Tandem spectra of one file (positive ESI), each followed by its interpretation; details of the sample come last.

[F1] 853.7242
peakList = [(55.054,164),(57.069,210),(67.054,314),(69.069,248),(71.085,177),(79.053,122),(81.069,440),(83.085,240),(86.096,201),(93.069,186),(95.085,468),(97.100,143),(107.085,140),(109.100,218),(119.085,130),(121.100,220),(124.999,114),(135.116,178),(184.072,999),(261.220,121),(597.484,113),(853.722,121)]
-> Fragments with one fitting formula: 135.116 C10H15+, 121.100 C9H13+, 119.085 C9H11+, 109.100 C8H13+, 107.085 C8H11+, 97.100 C7H13+, 95.085 C7H11+, 93.069 C7H9+, 86.096 C5H12N+, 83.085 C6H11+, 81.069 C6H9+, 79.053 C6H7+, 71.085 C5H11+, 69.069 C5H9+, 67.054 C5H7+, 57.069 C4H9+, 55.054 C4H7+. Retention time: 15.0 min.

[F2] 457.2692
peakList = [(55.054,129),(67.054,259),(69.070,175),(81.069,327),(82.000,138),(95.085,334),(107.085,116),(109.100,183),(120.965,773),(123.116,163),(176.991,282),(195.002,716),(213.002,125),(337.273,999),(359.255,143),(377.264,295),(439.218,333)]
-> Fragments with one fitting formula: 123.116 C9H15+, 109.100 C8H13+, 95.085 C7H11+, 81.069 C6H9+, 69.070 C5H9+, 67.054 C5H7+, 55.054 C4H7+. Retention time: 15.0 min.

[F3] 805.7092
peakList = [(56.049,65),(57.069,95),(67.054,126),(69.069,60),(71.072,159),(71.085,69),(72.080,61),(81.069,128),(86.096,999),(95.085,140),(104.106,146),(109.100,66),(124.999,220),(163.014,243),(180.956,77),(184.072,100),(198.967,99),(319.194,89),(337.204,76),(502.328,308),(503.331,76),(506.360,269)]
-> Fragments with one fitting formula: 109.100 C8H13+, 104.106 C5H14NO+, 95.085 C7H11+, 86.096 C5H12N+, 81.069 C6H9+, 72.080 C4H10N+, 71.085 C5H11+, 69.069 C5H9+, 67.054 C5H7+, 57.069 C4H9+, 56.049 C3H6N+. Retention time: 15.3 min.

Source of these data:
Sample origin: Homo sapiens
Instrument: Orbitrap Fusion Lumos
Method: C18 HSS T3, positive mode
Extract: cold ethanol protein precipitation
Material: plasma (NIST RM 8231 suite)
Group: suite 1 material B
Project: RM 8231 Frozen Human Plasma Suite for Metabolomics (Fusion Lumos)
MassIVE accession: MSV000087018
